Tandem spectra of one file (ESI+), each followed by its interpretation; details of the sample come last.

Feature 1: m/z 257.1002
84.9598 107
89.0597 121 C4H9O2+
99.0441 116 C5H7O2+
140.0685 123
153.0545 460 C8H9O3+
167.0703 174 C9H11O3+ loss of CH7NaO3
169.0497 412 C8H9O4+ loss of C2H9NaO2
170.0564 110 C8H10O4+•
173.0124 152
257.0995 999 C10H18NaO6+ precursor
Result: Best ion formula, uncertain: C10H18NaO6+. Another ion of the same compound would help confirm this. (p = 0.78). Eluted at 27 s.

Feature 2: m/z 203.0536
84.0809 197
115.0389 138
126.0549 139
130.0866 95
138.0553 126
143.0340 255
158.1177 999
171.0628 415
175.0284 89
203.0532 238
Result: Small ions: 138.0553 C7H8NO2+, 115.0389 C5H7O3+. Formula: undetermined. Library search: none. Eluted at 27 s.

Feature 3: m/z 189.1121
56.9653 119
84.9598 342
93.0700 146 C7H9+ loss of C2H8O4
95.0492 999 C6H7O+ loss of C3H10O3
109.0649 443 C7H9O+ loss of C2H8O3
111.0805 158 C7H11O+ loss of C2H6O3
113.0601 116 C6H9O2+ loss of C3H8O2
153.0911 628 C9H13O2+ loss of 2 H2O
159.0328 142
171.0634 224
Result: Ion C9H17O4+, likely [M+H]+ of C9H16O4; structure open. (p = 0.80). Eluted at 28 s.

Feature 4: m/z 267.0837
73.0287 133 C3H5O2+
85.0285 24 C4H5O2+
89.0599 122 C4H9O2+
105.0335 26 C7H5O+
133.0858 59 C6H13O3+
136.0618 210
177.0546 78 C10H9O3+ loss of CH7NaO3
205.0482 28 C9H10NaO4+ loss of C2H6O2
235.0577 33 C10H12NaO5+ loss of CH4O
267.0837 999 C11H16NaO6+ precursor
Result: Best ion formula, uncertain: C11H16NaO6+. This scan alone may not settle the call. (p = 0.74). Eluted at 28 s.

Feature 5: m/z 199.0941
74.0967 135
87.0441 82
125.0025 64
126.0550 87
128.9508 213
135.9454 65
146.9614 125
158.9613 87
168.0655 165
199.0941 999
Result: Ion C8H16NaO4+, likely [M+Na]+ of C8H16O4; structure open. Eluted at 28 s.

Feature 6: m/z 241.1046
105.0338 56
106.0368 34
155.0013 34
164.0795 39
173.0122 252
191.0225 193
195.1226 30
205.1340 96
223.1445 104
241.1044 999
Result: Best ion formula, uncertain: C10H18NaO5+. Another ion of the same compound would help confirm this. Eluted at 28 s.

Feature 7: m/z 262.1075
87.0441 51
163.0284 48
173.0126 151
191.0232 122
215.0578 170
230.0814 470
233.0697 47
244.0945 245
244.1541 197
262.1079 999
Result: Ion C14H16NO4+, likely [M+H]+ of C14H15NO4; structure open. Eluted at 28 s.

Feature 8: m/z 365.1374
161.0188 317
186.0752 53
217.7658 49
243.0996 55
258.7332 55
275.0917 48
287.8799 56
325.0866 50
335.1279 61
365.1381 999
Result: Best ion formula, uncertain: C20H22NaO5+. This scan alone may not settle the call. Eluted at 29 s.

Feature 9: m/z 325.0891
87.0441 14 C4H7O2+
104.1070 62
173.0121 18
184.0734 46 C9H12O4+•
185.0421 20 C6H10NaO5+
192.0767 176
193.0799 25
256.9650 8
274.9746 14
325.0892 999 C13H18NaO8+ precursor
Result: Best ion formula, uncertain: C13H18NaO8+. (p = 0.82). Eluted at 29 s.

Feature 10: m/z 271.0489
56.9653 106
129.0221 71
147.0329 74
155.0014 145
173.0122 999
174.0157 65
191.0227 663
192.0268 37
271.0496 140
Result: Likely metal adduct ion. (p = 0.67). Eluted at 29 s.

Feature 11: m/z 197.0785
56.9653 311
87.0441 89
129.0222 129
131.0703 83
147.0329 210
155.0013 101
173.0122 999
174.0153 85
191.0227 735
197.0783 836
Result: Best ion formula, uncertain: C8H14NaO4+. This scan alone may not settle the call. Some main peaks are unassigned, so the spectrum may be mixed. Eluted at 29 s.

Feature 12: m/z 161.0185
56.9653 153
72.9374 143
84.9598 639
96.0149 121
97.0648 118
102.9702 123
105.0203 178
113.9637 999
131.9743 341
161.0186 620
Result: Formula: undetermined. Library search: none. Eluted at 30 s.

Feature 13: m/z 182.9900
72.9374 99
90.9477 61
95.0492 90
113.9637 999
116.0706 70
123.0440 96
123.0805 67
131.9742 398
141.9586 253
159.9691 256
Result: Likely inorganic or metal-containing ion. This scan alone may not settle the call. (p = 0.78). Eluted at 30 s.

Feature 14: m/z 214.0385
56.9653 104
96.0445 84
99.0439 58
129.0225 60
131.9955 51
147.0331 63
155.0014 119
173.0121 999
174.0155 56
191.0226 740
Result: Likely metal adduct ion. (p = 0.65). Eluted at 30 s.

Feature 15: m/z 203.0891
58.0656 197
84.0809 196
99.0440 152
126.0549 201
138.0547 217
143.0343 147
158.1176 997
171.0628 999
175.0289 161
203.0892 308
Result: Losses from the precursor: CH4O to 171.0628. Small ions: 84.0809 C5H10N+, 58.0656 C3H8N+. Formula: undetermined. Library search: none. Eluted at 30 s.

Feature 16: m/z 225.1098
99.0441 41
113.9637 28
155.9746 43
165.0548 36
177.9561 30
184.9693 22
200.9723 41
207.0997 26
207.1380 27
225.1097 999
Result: Ion C10H18NaO4+, likely [M+Na]+ of C10H18O4; structure open. Eluted at 31 s.

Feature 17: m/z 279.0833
85.0284 43 C4H5O2+
99.0439 103 C5H7O2+
103.0387 43 C4H7O3+
123.0441 135 C7H7O2+
131.0704 91 C6H11O3+
140.0681 124
149.0234 400 C8H5O3+
161.0186 54
213.9222 54
279.0831 999 C12H16NaO6+ precursor
Result: Best ion formula, uncertain: C12H16NaO6+. This scan alone may not settle the call. (p = 0.84). Eluted at 31 s.

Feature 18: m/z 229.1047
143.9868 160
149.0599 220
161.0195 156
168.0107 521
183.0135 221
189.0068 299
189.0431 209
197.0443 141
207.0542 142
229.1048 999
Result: The ion is C9H18NaO5+. This scan alone may not settle the call. Some main peaks are unassigned, so the spectrum may be mixed. Eluted at 31 s.

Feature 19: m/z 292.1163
122.0601 999 C7H8NO+
123.0687 237 C7H9NO+•
161.0184 306
171.0654 164 C8H11O4+
184.9998 122
194.9942 301
213.0046 111
229.0263 187
260.0913 214 C14H14NO4+ loss of CH4O
292.1174 508 C15H18NO5+ precursor
Result: Best ion formula, uncertain: C15H18NO5+. This scan alone may not settle the call. (p = 0.83). Eluted at 32 s.

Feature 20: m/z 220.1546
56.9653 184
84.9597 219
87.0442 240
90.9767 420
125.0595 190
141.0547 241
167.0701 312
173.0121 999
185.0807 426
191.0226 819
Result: Best ion formula, uncertain: C10H22NO4+. This scan alone may not settle the call. Some main peaks are unassigned, so the spectrum may be mixed. Eluted at 32 s.

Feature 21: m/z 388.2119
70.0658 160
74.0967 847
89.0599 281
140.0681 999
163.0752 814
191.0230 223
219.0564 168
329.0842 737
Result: Best ion formula, uncertain: C22H30NO5+. This scan alone may not settle the call. Eluted at 32 s.

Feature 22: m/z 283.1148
73.0288 33 C3H5O2+
87.0440 62 C4H7O2+
89.0599 371 C4H9O2+
105.0332 31 C7H5O+
133.0860 185 C6H13O3+
163.0751 92 C10H11O2+
177.0547 101 C10H9O3+
239.1490 148
265.0731 31
283.1146 999 C12H20NaO6+ precursor
Result: Best ion formula, uncertain: C12H20NaO6+. (p = 0.52). Eluted at 33 s.

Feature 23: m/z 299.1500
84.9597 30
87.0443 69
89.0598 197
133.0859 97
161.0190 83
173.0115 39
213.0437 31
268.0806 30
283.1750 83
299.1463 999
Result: Small ions: 89.0598 C4H9O2+, 87.0443 C4H7O2+. Formula: undetermined. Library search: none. Eluted at 33 s.

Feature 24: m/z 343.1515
89.0598 42
105.0336 660 C7H5O+
106.0366 64
140.0684 31
163.0754 999 C10H11O2+
164.0789 115
Result: [M+H]+ of C20H22O5; best candidate, uncertain: Di(propylene glycol) dibenzoate, CC(COCC(C)OC(=O)c1ccccc1)OC(=O)c1ccccc1. (p = 0.61). Eluted at 34 s.
Chance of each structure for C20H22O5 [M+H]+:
- Di(propylene glycol) dibenzoate, CC(COCC(C)OC(=O)c1ccccc1)OC(=O)c1ccccc1 (61%)
- 2-(2-benzoyloxypropoxy)propyl benzoate, CC(COC(=O)c1ccccc1)OCC(C)OC(=O)c1ccccc1 (11%)
- 3-(3-benzoyloxypropoxy)propyl benzoate, O=C(OCCCOCCCOC(=O)c1ccccc1)c1ccccc1 (10%)
- 2-(1-benzoyloxypropan-2-yloxy)propyl benzoate, CC(COC(=O)c1ccccc1)OC(C)COC(=O)c1ccccc1 (9%)
- not listed (9%)

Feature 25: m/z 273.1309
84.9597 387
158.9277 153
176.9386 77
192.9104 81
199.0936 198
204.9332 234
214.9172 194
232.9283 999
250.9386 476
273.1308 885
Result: Likely inorganic or metal-containing ion. (p = 0.80). Eluted at 34 s.

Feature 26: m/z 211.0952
89.0598 252 C4H9O2+
105.0336 584 C7H5O+
106.0370 47
133.0860 112
149.0598 999 C9H9O2+ loss of C2H6O2
150.0632 116
153.0547 41 C8H9O3+ loss of C3H6O
195.1227 181
211.0940 306
Result: Ion C11H15O4+, likely [M+H]+ of C11H14O4; structure open. This scan alone may not settle the call. (p = 0.79). Eluted at 34 s.
Chance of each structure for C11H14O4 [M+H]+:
- 2-(2-Hydroxyethoxy)ethyl benzoate, O=C(OCCOCCO)c1ccccc1 (44%)
- not listed (56%)

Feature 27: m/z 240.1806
59.0497 82 C3H7O+
89.0598 584 C4H9O2+
105.0336 181
107.0704 52 C4H11O3+ (piece *OCCOCCO)
133.0860 291
151.0966 50 C6H15O4+ (piece *OCCOCCOCCO)
163.0754 151
177.1121 61 C8H17O4+ loss of C2H9NO
195.1227 999 C8H19O5+ loss of C2H7N
196.1262 100
Result: [M+NH4]+ of C10H22O5, probably 3,6,9,12-Tetraoxatetradecan-1-ol, CCOCCOCCOCCOCCO. (p = 0.72). Eluted at 35 s.
Chance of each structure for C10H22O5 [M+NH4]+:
- 3,6,9,12-Tetraoxatetradecan-1-ol, CCOCCOCCOCCOCCO (72%)
- not listed (28%)

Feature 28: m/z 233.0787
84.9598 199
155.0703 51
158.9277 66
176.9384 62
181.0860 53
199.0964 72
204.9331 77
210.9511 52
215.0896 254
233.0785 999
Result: Likely inorganic or metal-containing ion. This scan alone may not settle the call. (p = 0.78). Eluted at 35 s.

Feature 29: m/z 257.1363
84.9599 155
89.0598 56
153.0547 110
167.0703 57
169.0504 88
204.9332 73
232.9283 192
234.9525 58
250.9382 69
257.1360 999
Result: Small ions: 89.0598 C4H9O2+. Formula: undetermined. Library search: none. Eluted at 35 s.

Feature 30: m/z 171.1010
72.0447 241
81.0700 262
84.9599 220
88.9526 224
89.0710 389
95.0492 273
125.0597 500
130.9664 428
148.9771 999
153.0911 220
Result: Ion C9H15O3+, likely [M+H]+ of C9H14O3; structure open. Eluted at 36 s.

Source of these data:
Organism: Homo sapiens
MS platform: Q Exactive
Sample: method: C18 reverse phase, positive ESI, Q Exactive; time: day 5; material: arm skin swab; extract: ethanol-water (9:1)
